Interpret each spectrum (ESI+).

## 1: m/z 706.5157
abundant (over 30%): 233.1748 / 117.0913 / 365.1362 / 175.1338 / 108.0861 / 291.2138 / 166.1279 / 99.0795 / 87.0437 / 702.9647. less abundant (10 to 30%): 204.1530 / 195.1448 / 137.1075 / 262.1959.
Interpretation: By mass alone: 137.1075 C8H13N2+, 117.0913 C6H13O2+, 87.0437 C4H7O2+. Observed at 8.2 min.

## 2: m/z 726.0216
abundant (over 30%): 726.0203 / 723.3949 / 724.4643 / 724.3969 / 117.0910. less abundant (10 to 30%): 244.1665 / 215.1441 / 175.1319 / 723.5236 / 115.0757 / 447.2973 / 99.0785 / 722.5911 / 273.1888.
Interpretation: By mass alone: 117.0910 C6H13O2+, 115.0757 C6H11O2+. Observed at 8.2 min.

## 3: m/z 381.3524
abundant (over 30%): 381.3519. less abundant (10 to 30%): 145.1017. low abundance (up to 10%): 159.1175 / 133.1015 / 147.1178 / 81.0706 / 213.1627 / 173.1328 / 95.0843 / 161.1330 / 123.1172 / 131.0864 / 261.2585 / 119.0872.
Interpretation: C28H45+; most likely C28H48O2 as [M+H-2H2O]+. No structure assigned. Likely class: Steroids and steroid derivatives. Confidence 0.80. Observed at 8.1 min.
Fragment ions: m/z 81.0706 C6H9+; m/z 123.1172 C9H15+; m/z 131.0864 C10H11+; m/z 133.1015 C10H13+; m/z 145.1017 C11H13+; m/z 147.1178 C11H15+; m/z 159.1175 C12H15+; m/z 161.1330 C12H17+; m/z 173.1328 C13H17+; m/z 261.2585 C19H33+; m/z 381.3519 precursor
Chance of each structure for C28H48O2 [M+H-2H2O]+: CC(C)C(C)CCC(C)C1CCC2C3C(O)C=C4CC(O)CCC4(C)C3CCC12C: 0.10; other: 0.90

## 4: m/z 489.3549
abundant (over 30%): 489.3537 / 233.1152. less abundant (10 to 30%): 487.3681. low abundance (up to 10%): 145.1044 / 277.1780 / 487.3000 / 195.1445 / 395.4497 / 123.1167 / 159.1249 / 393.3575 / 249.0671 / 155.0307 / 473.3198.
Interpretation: Ion formula probably C28H50NaO5+. A better scan would help confirm this. Observed at 8.3 min.

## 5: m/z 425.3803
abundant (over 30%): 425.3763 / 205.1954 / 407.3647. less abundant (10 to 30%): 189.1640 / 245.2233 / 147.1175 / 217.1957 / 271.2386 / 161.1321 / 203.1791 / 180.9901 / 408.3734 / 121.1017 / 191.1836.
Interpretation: By mass alone: 161.1321 C12H17+, 121.1017 C9H13+. Observed at 8.1 min.

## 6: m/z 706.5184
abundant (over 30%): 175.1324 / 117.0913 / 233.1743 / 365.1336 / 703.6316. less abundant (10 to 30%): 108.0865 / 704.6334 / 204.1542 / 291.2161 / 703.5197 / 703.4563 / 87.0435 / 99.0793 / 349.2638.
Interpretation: By mass alone: 117.0913 C6H13O2+. Observed at 8.2 min.

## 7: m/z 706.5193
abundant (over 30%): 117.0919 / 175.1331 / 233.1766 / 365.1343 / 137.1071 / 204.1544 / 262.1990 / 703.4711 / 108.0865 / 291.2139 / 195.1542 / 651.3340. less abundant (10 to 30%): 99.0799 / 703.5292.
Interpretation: By mass alone: 137.1071 C8H13N2+. Observed at 8.2 min.

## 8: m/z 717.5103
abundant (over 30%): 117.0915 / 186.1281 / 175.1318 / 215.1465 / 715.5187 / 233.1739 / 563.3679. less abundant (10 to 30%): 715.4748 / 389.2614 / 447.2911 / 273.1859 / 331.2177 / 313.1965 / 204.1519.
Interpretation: By mass alone: 117.0915 C6H13O2+. Observed at 8.2 min.

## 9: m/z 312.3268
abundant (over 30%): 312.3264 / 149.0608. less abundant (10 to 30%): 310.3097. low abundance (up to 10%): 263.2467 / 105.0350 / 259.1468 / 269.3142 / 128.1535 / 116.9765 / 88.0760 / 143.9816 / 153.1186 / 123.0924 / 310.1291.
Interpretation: Ion formula C20H42NO+; adduct and structure open. A better scan would help confirm this. Observed at 8.0 min.

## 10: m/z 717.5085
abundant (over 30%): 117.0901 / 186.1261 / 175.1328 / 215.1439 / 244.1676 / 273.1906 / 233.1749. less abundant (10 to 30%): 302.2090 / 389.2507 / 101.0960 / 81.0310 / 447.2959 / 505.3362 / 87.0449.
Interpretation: By mass alone: 101.0960 C6H13O+. Observed at 8.2 min.

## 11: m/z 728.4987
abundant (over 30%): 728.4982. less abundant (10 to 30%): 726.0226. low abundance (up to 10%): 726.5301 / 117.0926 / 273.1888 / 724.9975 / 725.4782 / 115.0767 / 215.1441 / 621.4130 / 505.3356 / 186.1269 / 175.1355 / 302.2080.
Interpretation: No confident match or formula. Observed at 8.3 min.

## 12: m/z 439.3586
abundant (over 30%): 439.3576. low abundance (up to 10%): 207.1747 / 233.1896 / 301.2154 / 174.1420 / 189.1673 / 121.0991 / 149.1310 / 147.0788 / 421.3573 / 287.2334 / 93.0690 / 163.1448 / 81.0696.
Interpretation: Ion formula C30H47O2+; adduct and structure open. A better scan would help confirm this. Observed at 8.2 min.

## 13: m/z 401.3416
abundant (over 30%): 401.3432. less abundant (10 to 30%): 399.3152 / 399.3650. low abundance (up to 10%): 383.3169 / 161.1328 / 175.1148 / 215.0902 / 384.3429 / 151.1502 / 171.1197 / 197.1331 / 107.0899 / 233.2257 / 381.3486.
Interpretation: Ion formula probably C27H45O2+. Observed at 8.1 min.

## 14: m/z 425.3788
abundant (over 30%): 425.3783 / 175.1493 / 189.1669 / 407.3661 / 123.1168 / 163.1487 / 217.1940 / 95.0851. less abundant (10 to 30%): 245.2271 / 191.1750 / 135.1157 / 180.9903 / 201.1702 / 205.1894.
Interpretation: Ion formula probably C30H49O+. Much of the strong signal is not assigned to this ion. Observed at 8.1 min.

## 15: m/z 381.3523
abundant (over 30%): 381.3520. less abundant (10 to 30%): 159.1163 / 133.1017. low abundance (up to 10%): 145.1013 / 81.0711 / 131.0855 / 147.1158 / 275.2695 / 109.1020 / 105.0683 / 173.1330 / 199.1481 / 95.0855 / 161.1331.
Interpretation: C28H45+; most likely C28H48O2 as [M+H-2H2O]+. No structure assigned. Likely class: Steroids and steroid derivatives. Confidence 0.79. Observed at 8.1 min.
Fragment ions: m/z 95.0855 C7H11+; m/z 109.1020 C8H13+; m/z 131.0855 C10H11+; m/z 133.1017 C10H13+; m/z 145.1013 C11H13+; m/z 159.1163 C12H15+; m/z 161.1331 C12H17+; m/z 173.1330 C13H17+; m/z 199.1481 C15H19+; m/z 381.3520 precursor
Chance of each structure for C28H48O2 [M+H-2H2O]+: CC(C)C(C)CCC(C)C1CCC2C3C(O)C=C4CC(O)CCC4(C)C3CCC12C: 0.10; other: 0.90

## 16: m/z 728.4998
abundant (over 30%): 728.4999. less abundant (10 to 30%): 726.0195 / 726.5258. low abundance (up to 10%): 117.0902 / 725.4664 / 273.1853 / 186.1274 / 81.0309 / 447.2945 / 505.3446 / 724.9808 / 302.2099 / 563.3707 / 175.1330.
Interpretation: No annotation. Observed at 8.2 min.

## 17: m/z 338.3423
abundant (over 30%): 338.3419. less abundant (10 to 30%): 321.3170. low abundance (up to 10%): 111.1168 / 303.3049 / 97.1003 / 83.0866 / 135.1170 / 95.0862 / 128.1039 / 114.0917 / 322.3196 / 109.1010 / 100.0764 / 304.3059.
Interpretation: A weak lead: FA 22:1 amide, C22H43NO, [M+H]+. Confidence 0.50. Observed at 8.3 min.
Fragment ions: m/z 95.0862 C7H11+; m/z 97.1003 C7H13+; m/z 100.0764 C5H10NO+; m/z 109.1010 C8H13+; m/z 111.1168 C8H15+; m/z 114.0917 C6H12NO+; m/z 135.1170 C10H15+; m/z 303.3049 C22H39+ (loss of H2O + NH3); m/z 338.3419 precursor

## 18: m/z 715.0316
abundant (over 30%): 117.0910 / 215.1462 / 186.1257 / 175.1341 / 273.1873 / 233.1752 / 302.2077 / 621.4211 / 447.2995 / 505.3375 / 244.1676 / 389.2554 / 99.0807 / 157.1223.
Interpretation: By mass alone: 157.1223 C9H17O2+, 117.0910 C6H13O2+, 99.0807 C6H11O+. Observed at 8.2 min.

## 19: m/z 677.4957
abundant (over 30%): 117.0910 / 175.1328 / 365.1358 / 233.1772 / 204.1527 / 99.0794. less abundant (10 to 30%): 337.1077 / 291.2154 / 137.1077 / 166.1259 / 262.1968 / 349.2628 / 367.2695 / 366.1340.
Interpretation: By mass alone: 137.1077 C8H13N2+, 117.0910 C6H13O2+. Observed at 8.0 min.

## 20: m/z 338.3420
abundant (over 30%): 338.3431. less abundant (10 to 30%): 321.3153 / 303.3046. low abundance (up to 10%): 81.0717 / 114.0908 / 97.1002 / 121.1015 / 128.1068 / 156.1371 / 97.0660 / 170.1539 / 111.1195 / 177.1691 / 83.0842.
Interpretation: Likely the lipid FA 22:1 amide (C22H43NO, [M+H]+). Observed at 8.3 min.

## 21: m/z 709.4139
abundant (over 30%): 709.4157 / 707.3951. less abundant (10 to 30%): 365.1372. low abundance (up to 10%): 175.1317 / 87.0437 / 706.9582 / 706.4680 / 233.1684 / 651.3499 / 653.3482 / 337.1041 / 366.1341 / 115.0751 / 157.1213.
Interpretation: By mass alone: 115.0751 C6H11O2+, 87.0437 C4H7O2+. Observed at 8.3 min.

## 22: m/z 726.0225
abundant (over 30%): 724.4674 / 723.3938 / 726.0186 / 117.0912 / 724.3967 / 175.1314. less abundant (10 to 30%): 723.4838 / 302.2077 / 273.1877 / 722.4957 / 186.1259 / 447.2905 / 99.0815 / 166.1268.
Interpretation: By mass alone: 117.0912 C6H13O2+. Observed at 8.2 min.

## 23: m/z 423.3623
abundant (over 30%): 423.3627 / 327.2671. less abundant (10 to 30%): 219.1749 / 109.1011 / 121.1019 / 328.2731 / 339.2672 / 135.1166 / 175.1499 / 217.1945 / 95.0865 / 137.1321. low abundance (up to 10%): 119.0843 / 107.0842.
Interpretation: C30H47O+; most likely C30H46O as [M+H]+. No structure assigned. Observed at 8.3 min.

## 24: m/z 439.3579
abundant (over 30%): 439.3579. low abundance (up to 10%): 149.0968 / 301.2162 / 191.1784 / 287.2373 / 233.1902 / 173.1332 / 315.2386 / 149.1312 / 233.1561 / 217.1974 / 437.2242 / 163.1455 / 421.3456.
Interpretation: Ion formula probably C30H47O2+. Observed at 8.2 min.

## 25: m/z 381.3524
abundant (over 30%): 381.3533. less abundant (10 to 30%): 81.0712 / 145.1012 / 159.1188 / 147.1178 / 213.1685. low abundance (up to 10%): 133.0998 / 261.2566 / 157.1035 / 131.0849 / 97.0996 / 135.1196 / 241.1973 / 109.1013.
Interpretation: Ion formula probably C28H45+. A better scan would help confirm this. Observed at 8.1 min.

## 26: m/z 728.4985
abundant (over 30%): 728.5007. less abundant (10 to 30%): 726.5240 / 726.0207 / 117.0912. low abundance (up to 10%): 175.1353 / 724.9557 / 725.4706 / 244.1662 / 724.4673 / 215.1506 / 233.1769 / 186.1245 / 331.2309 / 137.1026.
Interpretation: By mass alone: 117.0912 C6H13O2+. Observed at 8.2 min.

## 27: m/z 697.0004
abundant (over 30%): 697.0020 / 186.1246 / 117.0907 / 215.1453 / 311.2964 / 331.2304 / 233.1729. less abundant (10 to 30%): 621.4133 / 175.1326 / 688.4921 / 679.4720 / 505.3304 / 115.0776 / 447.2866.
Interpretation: By mass alone: 117.0907 C6H13O2+. Observed at 8.0 min.

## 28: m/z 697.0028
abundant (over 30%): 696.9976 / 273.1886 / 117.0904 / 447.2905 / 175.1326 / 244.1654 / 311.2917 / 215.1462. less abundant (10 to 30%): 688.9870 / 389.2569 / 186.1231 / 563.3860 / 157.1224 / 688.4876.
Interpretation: By mass alone: 157.1224 C9H17O2+. Observed at 8.0 min.

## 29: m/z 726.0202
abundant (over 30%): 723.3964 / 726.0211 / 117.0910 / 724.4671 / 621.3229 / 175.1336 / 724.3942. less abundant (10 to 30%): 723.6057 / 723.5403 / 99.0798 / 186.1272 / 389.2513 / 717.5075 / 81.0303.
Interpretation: By mass alone: 117.0910 C6H13O2+. Observed at 8.2 min.

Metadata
Source: Homo sapiens
Mass spectrometer: maXis
Study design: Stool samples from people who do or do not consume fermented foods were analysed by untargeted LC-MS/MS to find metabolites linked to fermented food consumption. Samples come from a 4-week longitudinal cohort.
Run details: material: feces
Study: Danone fermentation study
Keywords: fecal, fermentation, fermented foods
